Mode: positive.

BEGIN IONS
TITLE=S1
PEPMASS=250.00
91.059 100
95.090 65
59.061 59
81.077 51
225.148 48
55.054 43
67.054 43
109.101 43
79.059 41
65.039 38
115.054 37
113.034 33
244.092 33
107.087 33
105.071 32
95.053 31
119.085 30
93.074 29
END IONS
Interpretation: Reads as siloxane background ion. This scan alone may not settle the call. Retention time: 886 s.

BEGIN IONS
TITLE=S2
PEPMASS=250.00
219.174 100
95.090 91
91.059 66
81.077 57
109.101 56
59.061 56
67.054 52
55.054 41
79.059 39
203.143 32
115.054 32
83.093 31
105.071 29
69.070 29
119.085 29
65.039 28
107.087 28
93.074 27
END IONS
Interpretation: Reads as siloxane background ion. This scan alone may not settle the call. Retention time: 882 s.

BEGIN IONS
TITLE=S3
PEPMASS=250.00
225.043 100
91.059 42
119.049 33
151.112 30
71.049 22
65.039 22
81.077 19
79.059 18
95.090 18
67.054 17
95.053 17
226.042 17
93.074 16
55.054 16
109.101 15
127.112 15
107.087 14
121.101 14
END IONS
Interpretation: Reads as siloxane background ion. This scan alone may not settle the call. Retention time: 893 s.

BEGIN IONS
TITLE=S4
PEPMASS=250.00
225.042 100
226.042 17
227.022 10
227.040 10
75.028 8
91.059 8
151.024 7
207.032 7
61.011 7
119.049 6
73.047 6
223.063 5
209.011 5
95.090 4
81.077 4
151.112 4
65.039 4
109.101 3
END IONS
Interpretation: Reads as siloxane background ion. Retention time: 895 s.

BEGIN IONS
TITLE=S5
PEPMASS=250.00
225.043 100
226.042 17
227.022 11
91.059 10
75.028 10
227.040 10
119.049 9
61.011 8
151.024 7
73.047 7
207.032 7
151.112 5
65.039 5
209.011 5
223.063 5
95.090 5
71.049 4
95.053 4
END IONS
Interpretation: Reads as siloxane background ion. Retention time: 894 s.

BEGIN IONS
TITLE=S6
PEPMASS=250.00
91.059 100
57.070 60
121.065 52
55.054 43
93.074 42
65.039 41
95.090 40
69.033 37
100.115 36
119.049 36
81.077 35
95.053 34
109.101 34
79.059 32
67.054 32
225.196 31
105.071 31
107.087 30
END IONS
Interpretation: Reads as siloxane background ion. This scan alone may not settle the call. Retention time: 890 s.

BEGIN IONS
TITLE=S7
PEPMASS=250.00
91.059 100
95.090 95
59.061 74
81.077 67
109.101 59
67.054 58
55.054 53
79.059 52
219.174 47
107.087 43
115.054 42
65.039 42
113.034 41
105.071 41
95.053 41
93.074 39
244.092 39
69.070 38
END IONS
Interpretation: Reads as siloxane background ion. This scan alone may not settle the call. Retention time: 885 s.

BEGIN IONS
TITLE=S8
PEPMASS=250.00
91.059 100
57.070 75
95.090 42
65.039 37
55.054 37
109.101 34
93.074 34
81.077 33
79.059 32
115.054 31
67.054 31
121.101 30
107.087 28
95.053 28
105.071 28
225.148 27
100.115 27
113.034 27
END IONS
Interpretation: Reads as siloxane background ion. This scan alone may not settle the call. Retention time: 889 s.

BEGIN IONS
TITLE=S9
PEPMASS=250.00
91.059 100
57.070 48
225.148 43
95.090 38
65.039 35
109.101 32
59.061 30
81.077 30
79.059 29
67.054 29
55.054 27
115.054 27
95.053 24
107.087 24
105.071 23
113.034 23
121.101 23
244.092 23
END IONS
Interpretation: Reads as siloxane background ion. This scan alone may not settle the call. Retention time: 888 s.

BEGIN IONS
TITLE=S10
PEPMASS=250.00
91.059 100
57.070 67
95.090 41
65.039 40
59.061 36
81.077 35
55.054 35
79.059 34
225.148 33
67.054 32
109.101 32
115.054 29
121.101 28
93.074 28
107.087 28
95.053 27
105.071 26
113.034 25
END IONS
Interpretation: Reads as siloxane background ion. This scan alone may not settle the call. Retention time: 888 s.

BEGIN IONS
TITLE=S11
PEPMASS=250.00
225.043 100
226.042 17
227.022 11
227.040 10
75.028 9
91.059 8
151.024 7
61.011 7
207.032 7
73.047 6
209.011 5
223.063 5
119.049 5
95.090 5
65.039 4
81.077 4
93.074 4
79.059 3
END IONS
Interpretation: Reads as siloxane background ion. Retention time: 895 s.

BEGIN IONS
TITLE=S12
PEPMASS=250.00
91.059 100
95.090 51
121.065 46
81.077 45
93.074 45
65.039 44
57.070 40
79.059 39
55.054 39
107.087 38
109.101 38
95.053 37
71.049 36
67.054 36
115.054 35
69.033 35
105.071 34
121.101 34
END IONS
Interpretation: Reads as siloxane background ion. This scan alone may not settle the call. Retention time: 892 s.

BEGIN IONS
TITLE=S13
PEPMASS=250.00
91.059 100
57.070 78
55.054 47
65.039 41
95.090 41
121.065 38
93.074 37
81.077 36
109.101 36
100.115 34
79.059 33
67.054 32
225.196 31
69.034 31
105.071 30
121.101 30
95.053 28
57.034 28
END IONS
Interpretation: Reads as siloxane background ion. This scan alone may not settle the call. Retention time: 889 s.

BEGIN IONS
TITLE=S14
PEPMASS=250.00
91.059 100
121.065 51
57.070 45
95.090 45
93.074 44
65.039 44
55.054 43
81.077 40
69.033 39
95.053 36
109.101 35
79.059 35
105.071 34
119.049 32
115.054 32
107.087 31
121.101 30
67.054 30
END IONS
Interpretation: Reads as siloxane background ion. This scan alone may not settle the call. Retention time: 891 s.

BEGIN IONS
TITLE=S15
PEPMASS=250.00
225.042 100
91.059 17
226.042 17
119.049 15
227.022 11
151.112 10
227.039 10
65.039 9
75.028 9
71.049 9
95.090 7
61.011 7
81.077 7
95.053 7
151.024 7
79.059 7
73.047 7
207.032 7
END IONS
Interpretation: Reads as siloxane background ion. Retention time: 894 s.

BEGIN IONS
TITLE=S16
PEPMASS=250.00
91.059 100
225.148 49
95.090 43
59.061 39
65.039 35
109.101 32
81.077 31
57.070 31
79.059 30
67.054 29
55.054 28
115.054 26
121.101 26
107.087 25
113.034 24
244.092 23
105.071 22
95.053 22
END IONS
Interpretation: Reads as siloxane background ion. This scan alone may not settle the call. Retention time: 887 s.

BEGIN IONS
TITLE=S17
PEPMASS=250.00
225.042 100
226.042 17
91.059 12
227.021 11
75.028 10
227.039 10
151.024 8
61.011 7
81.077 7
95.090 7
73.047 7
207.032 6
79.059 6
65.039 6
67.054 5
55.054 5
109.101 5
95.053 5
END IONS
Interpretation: Reads as siloxane background ion. Retention time: 897 s.

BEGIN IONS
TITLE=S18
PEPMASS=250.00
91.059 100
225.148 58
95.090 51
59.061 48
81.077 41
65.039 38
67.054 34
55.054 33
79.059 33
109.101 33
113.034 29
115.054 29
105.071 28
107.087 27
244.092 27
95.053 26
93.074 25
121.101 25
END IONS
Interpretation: Reads as siloxane background ion. This scan alone may not settle the call. Retention time: 886 s.

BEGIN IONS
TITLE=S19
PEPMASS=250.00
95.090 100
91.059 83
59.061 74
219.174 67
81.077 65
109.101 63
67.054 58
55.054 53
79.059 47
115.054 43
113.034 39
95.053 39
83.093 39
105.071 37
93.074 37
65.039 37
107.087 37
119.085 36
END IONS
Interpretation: Reads as siloxane background ion. This scan alone may not settle the call. Retention time: 884 s.

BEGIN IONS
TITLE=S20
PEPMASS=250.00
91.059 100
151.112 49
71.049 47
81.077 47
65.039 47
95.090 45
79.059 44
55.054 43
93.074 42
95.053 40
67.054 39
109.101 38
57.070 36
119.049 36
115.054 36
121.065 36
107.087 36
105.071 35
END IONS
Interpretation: Reads as siloxane background ion. This scan alone may not settle the call. Retention time: 892 s.

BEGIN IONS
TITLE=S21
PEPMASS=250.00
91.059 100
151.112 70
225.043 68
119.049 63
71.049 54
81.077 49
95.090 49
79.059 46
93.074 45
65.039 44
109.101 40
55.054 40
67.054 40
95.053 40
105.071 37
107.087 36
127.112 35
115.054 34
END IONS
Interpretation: Reads as siloxane background ion. This scan alone may not settle the call. Retention time: 893 s.

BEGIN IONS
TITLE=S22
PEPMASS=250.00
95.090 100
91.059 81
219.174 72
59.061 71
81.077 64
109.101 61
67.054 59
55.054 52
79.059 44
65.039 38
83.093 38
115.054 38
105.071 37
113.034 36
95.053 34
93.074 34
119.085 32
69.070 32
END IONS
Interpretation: Reads as siloxane background ion. This scan alone may not settle the call. Retention time: 883 s.

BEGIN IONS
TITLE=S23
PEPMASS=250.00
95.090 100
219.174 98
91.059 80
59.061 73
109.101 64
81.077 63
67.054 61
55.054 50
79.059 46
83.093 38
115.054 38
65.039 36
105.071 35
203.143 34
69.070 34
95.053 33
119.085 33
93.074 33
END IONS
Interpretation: Reads as siloxane background ion. This scan alone may not settle the call. Retention time: 883 s.

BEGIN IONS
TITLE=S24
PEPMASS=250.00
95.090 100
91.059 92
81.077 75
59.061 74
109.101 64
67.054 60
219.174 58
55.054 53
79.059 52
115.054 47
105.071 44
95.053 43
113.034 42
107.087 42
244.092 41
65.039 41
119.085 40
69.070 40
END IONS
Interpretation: Reads as siloxane background ion. This scan alone may not settle the call. Retention time: 885 s.

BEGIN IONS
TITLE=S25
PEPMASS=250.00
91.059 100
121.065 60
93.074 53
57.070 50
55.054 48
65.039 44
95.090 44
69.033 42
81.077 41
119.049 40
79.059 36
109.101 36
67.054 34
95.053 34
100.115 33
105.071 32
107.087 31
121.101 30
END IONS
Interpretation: Reads as siloxane background ion. This scan alone may not settle the call. Retention time: 890 s.

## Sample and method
Species named by the depositors: Air samples (PM2.5)
Acquired on: Q Exactive HF-X
This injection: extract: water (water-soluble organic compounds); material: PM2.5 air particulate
Dataset: MCOH LC-Orbitrap HRMS ESI+ WSOC Dataset
